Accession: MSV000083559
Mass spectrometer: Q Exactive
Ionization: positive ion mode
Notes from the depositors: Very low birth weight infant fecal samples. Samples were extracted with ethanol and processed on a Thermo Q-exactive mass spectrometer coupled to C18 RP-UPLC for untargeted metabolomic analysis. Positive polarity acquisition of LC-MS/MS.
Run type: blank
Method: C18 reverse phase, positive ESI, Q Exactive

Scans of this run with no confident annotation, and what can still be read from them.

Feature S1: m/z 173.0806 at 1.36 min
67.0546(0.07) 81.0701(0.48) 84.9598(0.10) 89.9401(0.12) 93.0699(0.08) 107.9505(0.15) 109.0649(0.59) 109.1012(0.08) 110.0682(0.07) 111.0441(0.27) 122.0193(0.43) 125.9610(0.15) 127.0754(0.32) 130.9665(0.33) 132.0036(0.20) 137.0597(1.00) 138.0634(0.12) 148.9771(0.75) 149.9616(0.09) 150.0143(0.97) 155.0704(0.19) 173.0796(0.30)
Composition C8H13O4+; not identified further. A better scan would help confirm this. Much of the strong signal is not assigned to this ion.

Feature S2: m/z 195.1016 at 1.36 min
58.0655(0.30) 73.0285(0.13)(C3H5O2+ (C8H10O lost)) 89.0598(1.00) 93.0701(0.31)(C7H9+ (C4H6O3 lost)) 107.0492(0.12)(C7H7O+ (C4H8O2 lost)) 107.0855(0.37)(C8H11+ (C3H4O3 lost)) 113.9639(0.24) 125.9639(0.13) 126.9719(0.16) 131.0855(0.17)(C10H11+ (CH2O2 + H2O lost)) 131.9505(0.15) 133.0862(0.22) 135.0440(0.79)(C8H7O2+ (C3H8O lost)) 135.0803(0.26)(C9H11O+ (C2H4O2 lost)) 149.0960(0.31)(C10H13O+ (CH2O2 lost)) 149.9616(0.19) 153.0909(0.13)(C9H13O2+ (C2H2O lost)) 170.9730(0.11) 172.9525(0.18) 172.9777(0.20) 177.0908(0.33)(C11H13O2+ (H2O lost)) 195.1012(0.86)(precursor)
Likely formula C11H14O3 ([M+H]+, ion C11H15O3+).

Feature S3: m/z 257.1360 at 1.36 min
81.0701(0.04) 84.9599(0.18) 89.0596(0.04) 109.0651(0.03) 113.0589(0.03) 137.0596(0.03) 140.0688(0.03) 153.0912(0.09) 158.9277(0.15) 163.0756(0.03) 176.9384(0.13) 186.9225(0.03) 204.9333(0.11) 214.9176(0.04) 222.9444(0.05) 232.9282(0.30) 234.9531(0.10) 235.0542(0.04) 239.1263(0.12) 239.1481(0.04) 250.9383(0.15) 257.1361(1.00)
Precursor loses H2O to 239.1263. Low-mass fragments fit 89.0596 C4H9O2+, 81.0701 C6H9+.

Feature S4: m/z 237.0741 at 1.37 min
59.0496(0.47)(C3H7O+ (C7H7NaO4 lost)) 69.0700(0.04)(C5H9+ (C5H5NaO5 lost)) 73.0288(0.12)(C3H5O2+ (C7H9NaO3 lost)) 84.9598(0.05) 89.0598(0.77)(C4H9O2+ (C6H5NaO3 lost)) 93.0699(0.04) 95.0493(0.05)(C6H7O+ (C4H7NaO4 lost)) 95.0857(0.05)(C7H11+ (C3H3NaO5 lost)) 99.0441(0.05)(C5H7O2+ (C5H7NaO3 lost)) 105.0335(1.00)(C7H5O+ (C3H9NaO4 lost)) 106.0369(0.07) 109.1012(0.04)(C8H13+ (C2HNaO5 lost)) 133.0861(0.31)(C6H13O3+ (C4HNaO2 lost)) 149.0600(0.21)(C9H9O2+ (CH5NaO3 lost)) 163.0754(0.97)(C10H11O2+ (H3NaO3 lost)) 164.0788(0.12) 177.1116(0.04) 179.0703(0.14)(C10H11O3+ (H3NaO2 lost)) 193.0854(0.04) 195.1230(0.29) 221.0807(0.06) 221.1171(0.05)
Tentative composition C10H14NaO5+.

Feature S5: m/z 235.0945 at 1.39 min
57.0704(0.08)(C4H9+ (C7H7NaO4 lost)) 84.9599(0.12) 88.0220(0.04) 101.1136(0.04) 105.0337(0.04)(C7H5O+ (C4H11NaO3 lost)) 122.0606(0.05) 153.0910(0.04)(C9H13O2+ (C2H3NaO2 lost)) 176.0732(0.04) 179.1067(0.20) 181.0859(0.07)(C10H13O3+ (CH3NaO lost)) 186.1122(0.04) 189.0437(0.03) 199.0968(0.12)(C10H15O4+ (CHNa lost)) 210.9516(0.07) 217.1067(0.07) 235.0942(1.00)(precursor)
Likely formula C11H16O4 ([M+Na]+, ion C11H16NaO4+). A better scan would help confirm this.

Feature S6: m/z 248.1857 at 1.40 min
81.0702(0.10)(C6H9+ (C6H17NO4 lost)) 84.9600(0.12) 85.0650(0.44)(C5H9O+ (C7H17NO3 lost)) 97.1015(0.09)(C7H13+ (C5H13NO4 lost)) 107.0857(0.25)(C8H11+ (C4H15NO4 lost)) 109.0646(0.10)(C7H9O+ (C5H17NO3 lost)) 111.0801(0.13)(C7H11O+ (C5H15NO3 lost)) 121.1010(0.12)(C9H13+ (C3H13NO4 lost)) 124.0870(1.00) 125.0967(0.52)(C8H13O+ (C4H13NO3 lost)) 135.0804(0.15)(C9H11O+ (C3H15NO3 lost)) 141.0550(0.11) 153.0910(0.38)(C9H13O2+ (C3H13NO2 lost)) 161.0964(0.31) 167.1067(0.59)(C10H15O2+ (C2H11NO2 lost)) 168.1100(0.09) 171.1016(0.11)(C9H15O3+ (C3H11NO lost)) 177.0909(0.10) 185.1181(0.13)(C10H17O3+ (C2H9NO lost)) 195.1012(0.88) 196.1056(0.11) 213.1121(0.33)
Likely formula C12H22O4 ([M+NH4]+, ion C12H26NO4+).

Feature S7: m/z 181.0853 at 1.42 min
56.9654(0.21) 79.0544(0.15)(C6H7+ (C4H6O3 lost)) 93.0702(0.29)(C7H9+ (C3H4O3 lost)) 95.0492(0.28)(C6H7O+ (C4H6O2 lost)) 99.0442(0.33)(C5H7O2+ (C5H6O lost)) 105.0336(0.53)(C7H5O+ (C3H8O2 lost)) 107.0858(0.28)(C8H11+ (C2H2O3 lost)) 111.0804(0.15)(C7H11O+ (C3H2O2 lost)) 111.9684(0.42) 121.0647(0.44)(C8H9O+ (C2H4O2 lost)) 121.1010(0.18) 123.0441(0.40)(C7H7O2+ (C3H6O lost)) 129.9786(0.22) 135.0804(0.42)(C9H11O+ (CH2O2 lost)) 139.0758(0.19)(C8H11O2+ (C2H2O lost)) 139.9631(0.15) 139.9824(0.17) 153.0907(0.14)(C9H13O2+ (CO lost)) 163.0753(0.39)(C10H11O2+ (H2O lost)) 163.1122(0.11) 176.9807(0.12) 181.0850(1.00)(precursor)
Tentative composition C10H13O3+. A better scan would help confirm this.

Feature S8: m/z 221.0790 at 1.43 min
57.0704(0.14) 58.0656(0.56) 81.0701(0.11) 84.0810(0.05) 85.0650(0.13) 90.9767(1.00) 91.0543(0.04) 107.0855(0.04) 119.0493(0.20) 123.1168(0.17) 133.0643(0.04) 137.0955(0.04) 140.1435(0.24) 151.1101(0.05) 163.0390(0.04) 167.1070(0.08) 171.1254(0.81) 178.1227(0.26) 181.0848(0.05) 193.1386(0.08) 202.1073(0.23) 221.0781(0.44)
Composition C10H14NaO4+; not identified further. This ion alone may not settle the call. Much of the strong signal is not assigned to this ion.

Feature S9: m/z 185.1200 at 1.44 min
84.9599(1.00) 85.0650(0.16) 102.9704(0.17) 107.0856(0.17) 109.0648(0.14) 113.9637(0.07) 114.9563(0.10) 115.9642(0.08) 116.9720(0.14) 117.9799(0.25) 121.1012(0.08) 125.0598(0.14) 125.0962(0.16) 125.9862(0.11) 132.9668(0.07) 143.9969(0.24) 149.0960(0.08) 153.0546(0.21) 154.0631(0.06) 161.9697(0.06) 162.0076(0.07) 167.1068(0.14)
Not annotated.

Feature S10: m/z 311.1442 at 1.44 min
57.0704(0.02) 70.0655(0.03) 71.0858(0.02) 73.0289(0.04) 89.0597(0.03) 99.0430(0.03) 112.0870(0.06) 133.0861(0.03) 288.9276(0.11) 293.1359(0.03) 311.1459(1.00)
Low-mass fragments fit 89.0597 C4H9O2+, 73.0289 C3H5O2+, 71.0858 C5H11+, 70.0655 C4H8N+, 57.0704 C4H9+. Commonly read as 89.0597 (polyethylene glycol unit), 70.0655 (proline immonium), though other structures fit.

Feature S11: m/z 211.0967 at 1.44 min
56.9652(0.02) 81.0701(0.02) 87.0441(0.01) 95.0492(0.03) 95.0855(0.03) 99.0441(0.02) 105.0336(0.61)(C7H5O+ (C4H10O3 lost)) 106.0370(0.07) 109.1012(0.03) 123.0440(0.01) 123.0804(0.01) 125.0597(0.03) 133.1014(0.02) 135.0805(0.01) 149.0598(1.00)(C9H9O2+ (C2H6O2 lost)) 150.0632(0.10) 151.0755(0.03) 165.0914(0.02) 168.0767(0.02) 193.0851(0.03) 193.1219(0.03) 211.0952(0.04)(precursor)
[M+H]+ of C11H14O4; a weak lead is 2-(2-Hydroxyethoxy)ethyl benzoate, O=C(OCCOCCO)c1ccccc1 or something close to it.
Candidates for C11H14O4 [M+H]+, with the chance of each: 22% 2-(2-Hydroxyethoxy)ethyl benzoate, O=C(OCCOCCO)c1ccccc1; 78% other

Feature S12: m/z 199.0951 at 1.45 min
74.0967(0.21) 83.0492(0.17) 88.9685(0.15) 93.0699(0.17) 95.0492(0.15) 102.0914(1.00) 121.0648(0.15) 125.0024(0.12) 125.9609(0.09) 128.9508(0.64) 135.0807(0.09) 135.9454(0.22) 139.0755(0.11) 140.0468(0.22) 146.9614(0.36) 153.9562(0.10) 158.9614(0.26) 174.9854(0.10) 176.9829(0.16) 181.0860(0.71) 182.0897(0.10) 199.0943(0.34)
Tentative composition C10H15O4+. A better scan would help confirm this. Much of the strong signal is not assigned to this ion.

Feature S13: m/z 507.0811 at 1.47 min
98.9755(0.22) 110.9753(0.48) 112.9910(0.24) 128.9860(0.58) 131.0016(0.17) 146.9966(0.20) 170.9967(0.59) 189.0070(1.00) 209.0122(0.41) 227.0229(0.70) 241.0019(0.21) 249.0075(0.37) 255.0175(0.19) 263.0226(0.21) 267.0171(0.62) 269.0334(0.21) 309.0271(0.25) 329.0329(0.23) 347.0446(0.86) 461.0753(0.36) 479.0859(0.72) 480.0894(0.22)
Likely metal adduct ion.

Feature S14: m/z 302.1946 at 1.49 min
58.0656(0.04)(C3H8N+) 62.0605(0.04)(C2H8NO+) 66.9782(0.03) 73.0286(0.03) 88.0758(0.03) 89.0235(0.14)(C3H5O3+) 95.0494(0.04)(C6H7O+) 95.0850(0.03) 99.0438(0.04) 102.0914(1.00)(C5H12NO+) 103.0947(0.05) 109.0652(0.04) 121.1010(0.03) 123.0444(0.05)(C7H7O2+ (C8H21NO3 lost)) 123.1171(0.33)(C9H15+ (C6H13NO5 lost)) 137.0595(0.07)(C8H9O2+ (C7H19NO3 lost)) 139.0390(0.12)(C7H7O3+ (C8H21NO2 lost)) 151.0394(0.15)(C8H7O3+ (C7H21NO2 lost)) 169.0500(0.07) 184.1691(0.04)(C11H22NO+ (C4H6O4 lost)) 302.1950(0.79)(precursor)
[M+H]+ of C15H27NO5; best candidate, uncertain: CC1(C)CC(OC(=O)CCC(=O)O)CC(C)(C)N1CCO.
Candidates for C15H27NO5 [M+H]+, with the chance of each: 59% CC1(C)CC(OC(=O)CCC(=O)O)CC(C)(C)N1CCO; 5% CC1(C)CC(O)CC(C)(C)N1CCOC(=O)CCC(=O)O; 4% CCON1C(C)(C)CC(OC(=O)CCC(=O)O)CC1(C)C; 3% CC(O)N1C(C)(C)CC(OC(=O)CCC(=O)O)CC1(C)C; 29% other

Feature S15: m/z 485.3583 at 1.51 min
62.0605(0.02) 81.0701(0.03) 84.0809(0.04) 102.0914(1.00)(C5H12NO+) 103.0946(0.04) 123.1168(0.08)(C9H15+) 124.1202(0.01) 128.1070(0.05)(C7H14NO+) 184.1696(0.05)(C11H22NO+) 302.1956(0.09)(C15H28NO5+ (C11H21NO lost)) 303.1991(0.02) 485.3583(0.42)(precursor)
Likely CC1(C)CC(OC(=O)CCC(=O)OC2CC(C)(C)N(CCO)C(C)(C)C2)CC(C)(C)N1CCO (C26H48N2O6, [M+H]+).
Candidates for C26H48N2O6 [M+H]+, with the chance of each: 72% CC1(C)CC(OC(=O)CCC(=O)OC2CC(C)(C)N(CCO)C(C)(C)C2)CC(C)(C)N1CCO; 4% CCON1C(C)(C)CC(OC(=O)CCC(=O)OC2CC(C)(C)N(OCC)C(C)(C)C2)CC1(C)C; 24% other

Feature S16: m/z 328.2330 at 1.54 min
70.0656(0.02) 85.0287(0.01) 87.0441(0.02) 89.0598(1.00)(C4H9O2+) 90.0631(0.05) 98.9843(0.04) 113.0228(0.01) 125.0968(0.01) 133.0859(0.73)(C6H13O3+ (C8H21NO4 lost)) 134.0892(0.02) 139.0388(0.01) 148.0268(0.01) 170.0578(0.10) 171.0611(0.01) 177.1122(0.25)(C8H17O4+ (C6H17NO3 lost)) 178.1149(0.04) 195.1223(0.05)(C8H19O5+ (C6H15NO2 lost)) 239.1491(0.06)(C10H23O6+ (C4H11NO lost)) 283.1748(0.94)(C12H27O7+ (C2H7N lost)) 284.1780(0.20) 309.1660(0.01) 328.2319(0.06)(precursor)
[M+NH4]+ of C14H30O7; best candidate, uncertain: CCOCCOCCOCCOCCOCCOCCO.
Candidates for C14H30O7 [M+NH4]+, with the chance of each: 62% CCOCCOCCOCCOCCOCCOCCO; 38% other

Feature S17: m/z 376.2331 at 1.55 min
62.0604(0.05)(C2H8NO+) 67.0547(0.01) 81.0700(0.04)(C6H9+) 84.0808(0.03) 102.0914(1.00)(C5H12NO+) 103.0946(0.05) 116.1069(0.01) 123.1167(0.17)(C9H15+) 124.1200(0.02) 128.1069(0.04) 139.0389(0.03) 147.1174(0.01) 376.2328(0.32)(precursor)
Tentative composition C18H34NO7+.

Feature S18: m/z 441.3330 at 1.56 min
58.0656(0.07)(C3H8N+) 81.0699(0.03) 84.0809(0.03) 102.0914(1.00)(C5H12NO+) 103.0948(0.04) 123.1166(0.09)(C9H15+) 128.1068(0.04)(C7H14NO+) 139.0387(0.03) 140.1435(0.11)(C9H18N+) 173.0208(0.07) 184.1692(0.01) 258.1700(0.03) 441.3322(0.52)(precursor)
Likely formula C24H44N2O5 ([M+H]+, ion C24H45N2O5+).
Candidates for C24H44N2O5 [M+H]+, with the chance of each: 16% CC1(C)CC(OC(=O)CCC(=O)OC2CC(C)(C)N(CCO)C(C)(C)C2)CC(C)(C)N1 (in silico); 84% other

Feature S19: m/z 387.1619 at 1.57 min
74.0967(0.12) 105.0333(0.03)(C7H5O+) 163.0751(0.10)(C10H11O2+) 203.0519(0.02)(C6H12NaO6+ (C10H16O3 lost)) 207.0998(0.03)(C10H16NaO3+ (C6H12O6 lost)) 232.9280(0.02) 234.0926(0.02) 316.0927(0.02) 387.1624(1.00)(precursor)
Likely formula C16H28O9 ([M+Na]+, ion C16H28NaO9+). A better scan would help confirm this.

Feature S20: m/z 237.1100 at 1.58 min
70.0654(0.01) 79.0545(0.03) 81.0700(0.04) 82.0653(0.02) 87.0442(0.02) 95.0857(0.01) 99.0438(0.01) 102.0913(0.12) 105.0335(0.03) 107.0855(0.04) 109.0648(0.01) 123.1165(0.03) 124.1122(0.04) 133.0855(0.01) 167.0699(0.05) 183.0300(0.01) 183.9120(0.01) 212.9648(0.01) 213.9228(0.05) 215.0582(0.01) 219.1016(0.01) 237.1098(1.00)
Composition C11H18NaO4+; not identified further. A better scan would help confirm this.

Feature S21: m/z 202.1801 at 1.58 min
57.0704(0.11)(C4H9+ (C7H15NO2 lost)) 62.0605(1.00)(C2H8NO+ (C9H16O lost)) 63.0638(0.02) 67.0546(0.03) 81.0701(0.08)(C6H9+ (C5H15NO2 lost)) 83.0857(0.01) 85.0649(0.05)(C5H9O+ (C6H15NO lost)) 93.0701(0.01) 95.0855(0.02) 99.0441(0.02) 102.0914(0.08)(C5H12NO+ (C6H12O lost)) 111.0806(0.02) 123.1168(0.22)(C9H15+ (C2H9NO2 lost)) 124.1202(0.02) 139.0753(0.07) 146.1175(0.06)(C7H16NO2+ (C4H8 lost)) 167.0706(0.02) 183.1016(0.02) 184.1329(0.01) 202.1801(0.38)(precursor)
Likely 4-Hydroxy-1-(2-hydroxyethyl)-2,2,6,6-tetramethylpiperidine, CC1(C)CC(O)CC(C)(C)N1CCO (C11H23NO2, [M+H]+).
Candidates for C11H23NO2 [M+H]+, with the chance of each: 85% 4-Hydroxy-1-(2-hydroxyethyl)-2,2,6,6-tetramethylpiperidine, CC1(C)CC(O)CC(C)(C)N1CCO; 15% other

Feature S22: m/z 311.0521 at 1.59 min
70.0654(0.07) 71.0493(0.04) 73.0285(0.19)(C3H5O2+) 89.0597(0.16) 93.9110(0.04) 107.0860(0.05) 112.0868(0.17) 173.0208(1.00)(C8H6NaO3+ (C7H6O3 lost)) 174.0237(0.04) 194.1358(0.04) 228.9624(0.04) 267.1175(0.07) 293.1360(0.19) 311.0521(0.66)(precursor)
Likely formula C15H12O6 ([M+Na]+, ion C15H12NaO6+). This ion alone may not settle the call.
